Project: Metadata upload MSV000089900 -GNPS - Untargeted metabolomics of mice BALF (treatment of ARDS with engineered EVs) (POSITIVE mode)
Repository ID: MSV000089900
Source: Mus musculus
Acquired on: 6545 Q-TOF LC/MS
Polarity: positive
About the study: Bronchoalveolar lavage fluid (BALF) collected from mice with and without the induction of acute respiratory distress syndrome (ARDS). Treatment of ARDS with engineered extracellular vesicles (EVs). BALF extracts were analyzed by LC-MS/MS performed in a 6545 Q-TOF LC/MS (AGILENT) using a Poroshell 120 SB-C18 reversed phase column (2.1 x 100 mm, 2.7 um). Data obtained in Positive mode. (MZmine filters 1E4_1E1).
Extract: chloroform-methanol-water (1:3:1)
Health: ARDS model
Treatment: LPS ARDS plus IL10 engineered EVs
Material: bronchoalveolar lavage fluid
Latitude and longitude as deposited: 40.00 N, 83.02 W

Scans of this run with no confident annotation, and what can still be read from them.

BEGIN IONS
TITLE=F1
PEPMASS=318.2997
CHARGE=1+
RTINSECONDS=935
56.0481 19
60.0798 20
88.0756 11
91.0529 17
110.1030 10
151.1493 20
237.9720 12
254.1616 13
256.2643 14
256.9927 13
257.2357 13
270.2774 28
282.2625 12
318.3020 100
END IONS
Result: Tentative composition C18H40NO3+.

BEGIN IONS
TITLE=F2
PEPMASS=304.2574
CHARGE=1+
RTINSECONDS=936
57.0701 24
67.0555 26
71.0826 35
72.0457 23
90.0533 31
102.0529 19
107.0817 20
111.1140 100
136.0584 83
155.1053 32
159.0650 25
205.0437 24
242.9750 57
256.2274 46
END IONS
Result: No annotation.

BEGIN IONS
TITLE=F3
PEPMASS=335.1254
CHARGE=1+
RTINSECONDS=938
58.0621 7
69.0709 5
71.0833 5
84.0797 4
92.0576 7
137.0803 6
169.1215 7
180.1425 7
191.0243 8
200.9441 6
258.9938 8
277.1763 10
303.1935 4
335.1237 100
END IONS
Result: Unknown.

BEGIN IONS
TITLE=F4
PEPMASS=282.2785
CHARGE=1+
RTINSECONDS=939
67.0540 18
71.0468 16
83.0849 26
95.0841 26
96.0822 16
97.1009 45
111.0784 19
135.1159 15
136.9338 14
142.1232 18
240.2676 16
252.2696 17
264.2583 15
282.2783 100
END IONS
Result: Tentative composition C18H36NO+.
Peaks: 67.0540 = C5H7+; 83.0849 = C6H11+; 95.0841 = C7H11+; 97.1009 = C7H13+; 111.0784 = C7H11O+; 135.1159 = C10H15+; 142.1232 = C8H16NO+; 240.2676 = C16H34N+ (loss of C2H2O); 252.2696 = C17H34N+ (loss of CH2O); 282.2783 = precursor

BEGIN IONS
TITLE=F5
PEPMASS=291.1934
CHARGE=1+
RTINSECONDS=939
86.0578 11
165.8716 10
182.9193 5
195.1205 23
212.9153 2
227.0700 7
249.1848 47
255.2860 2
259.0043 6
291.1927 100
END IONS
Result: Tentative composition C18H27O3+. A better scan would help confirm this.

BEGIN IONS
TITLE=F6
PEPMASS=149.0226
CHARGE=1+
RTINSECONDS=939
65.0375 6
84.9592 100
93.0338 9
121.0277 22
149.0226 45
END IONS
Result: Tentative composition C8H5O3+. Some main peaks are unassigned, so the spectrum may be mixed.

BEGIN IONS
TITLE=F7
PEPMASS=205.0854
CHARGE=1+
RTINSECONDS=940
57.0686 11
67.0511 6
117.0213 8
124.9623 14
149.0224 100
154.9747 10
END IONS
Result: Tentative composition C12H13O3+. Class: Benzene and substituted derivatives.
Possible structures for C12H14O4 [M+H-H2O]+ (probability): Diethyl phthalate, CCOC(=O)c1ccccc1C(=O)OCC 30%; none of these 70%
Peaks: 57.0686 = C4H9+; 149.0224 = C8H5O3+ (loss of C4H8)

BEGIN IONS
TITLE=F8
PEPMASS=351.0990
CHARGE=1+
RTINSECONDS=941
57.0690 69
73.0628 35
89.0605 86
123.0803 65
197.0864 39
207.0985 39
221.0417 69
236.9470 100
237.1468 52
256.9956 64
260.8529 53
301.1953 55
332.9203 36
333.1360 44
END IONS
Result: Not annotated.

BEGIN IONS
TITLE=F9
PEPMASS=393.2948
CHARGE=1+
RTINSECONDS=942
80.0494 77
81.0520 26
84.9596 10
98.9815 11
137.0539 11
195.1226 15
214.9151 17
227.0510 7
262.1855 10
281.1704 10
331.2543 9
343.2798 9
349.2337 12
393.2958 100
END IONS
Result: Tentative composition C22H42NaO4+. This ion alone may not settle the call. Some main peaks are unassigned, so the spectrum may be mixed.

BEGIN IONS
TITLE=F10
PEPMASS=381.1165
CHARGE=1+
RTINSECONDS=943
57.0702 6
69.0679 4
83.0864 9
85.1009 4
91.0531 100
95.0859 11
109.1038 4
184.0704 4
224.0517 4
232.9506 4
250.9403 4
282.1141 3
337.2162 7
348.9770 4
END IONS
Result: Ranked ion formulas (unconfirmed): C18H21O9+ 0.34.

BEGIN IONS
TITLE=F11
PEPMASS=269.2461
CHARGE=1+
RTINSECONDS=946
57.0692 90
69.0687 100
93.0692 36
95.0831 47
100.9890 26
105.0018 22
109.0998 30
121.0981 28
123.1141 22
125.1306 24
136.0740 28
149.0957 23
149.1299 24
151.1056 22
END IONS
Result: Tentative composition C17H33O2+.
Peaks: 57.0692 = C4H9+; 69.0687 = C5H9+; 93.0692 = C7H9+; 109.0998 = C8H13+; 125.1306 = C9H17+

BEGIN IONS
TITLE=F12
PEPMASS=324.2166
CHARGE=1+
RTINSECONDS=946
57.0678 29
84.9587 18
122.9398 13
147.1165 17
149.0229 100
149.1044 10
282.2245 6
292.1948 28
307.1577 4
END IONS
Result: Tentative composition C18H30NO4+. Class: Benzene and substituted derivatives.
Peaks: 57.0678 = C4H9+; 147.1165 = C11H15+; 149.0229 = C8H5O3+

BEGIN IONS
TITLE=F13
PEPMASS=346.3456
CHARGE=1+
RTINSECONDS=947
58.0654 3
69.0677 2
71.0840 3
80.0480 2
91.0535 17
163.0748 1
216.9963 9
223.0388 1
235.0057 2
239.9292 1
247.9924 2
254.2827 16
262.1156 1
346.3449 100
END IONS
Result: [M]+ of C24H44N; a weak lead is benzyl-dimethyl-pentadecylazanium, CCCCCCCCCCCCCCC[N+](C)(C)Cc1ccccc1 or something close to it. Class: Benzene and substituted derivatives.
Possible structures for C24H44N [M]+ (probability): benzyl-dimethyl-pentadecylazanium, CCCCCCCCCCCCCCC[N+](C)(C)Cc1ccccc1 66%; benzyl-methyl-dioctylazanium, CCCCCCCC[N+](C)(CCCCCCCC)Cc1ccccc1 5%; none of these 29%
Peaks: 58.0654 = C3H8N+; 69.0677 = C5H9+; 71.0840 = C5H11+; 80.0480 = C5H6N+; 91.0535 = C7H7+; 254.2827 = C17H36N+ (loss of C7H8); 346.3449 = precursor

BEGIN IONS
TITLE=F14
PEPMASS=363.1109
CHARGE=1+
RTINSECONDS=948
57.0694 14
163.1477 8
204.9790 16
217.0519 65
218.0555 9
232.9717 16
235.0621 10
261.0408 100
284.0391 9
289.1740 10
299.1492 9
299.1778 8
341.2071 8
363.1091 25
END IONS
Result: Tentative composition C18H20ClN2O4+.
Peaks: 57.0694 = C4H9+; 217.0519 = C12H10ClN2+; 235.0621 = C12H12ClN2O+; 261.0408 = C13H10ClN2O2+; 363.1091 = precursor

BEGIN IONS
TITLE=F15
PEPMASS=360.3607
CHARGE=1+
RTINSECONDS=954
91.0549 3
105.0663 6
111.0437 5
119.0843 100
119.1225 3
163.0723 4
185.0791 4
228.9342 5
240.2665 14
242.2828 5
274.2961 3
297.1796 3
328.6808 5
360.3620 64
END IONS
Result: Ion formula C25H46N+; adduct and structure open. A better scan would help confirm this.
Peaks: 119.0843 = C9H11+; 240.2665 = C16H34N+; 242.2828 = C16H36N+; 360.3620 = precursor
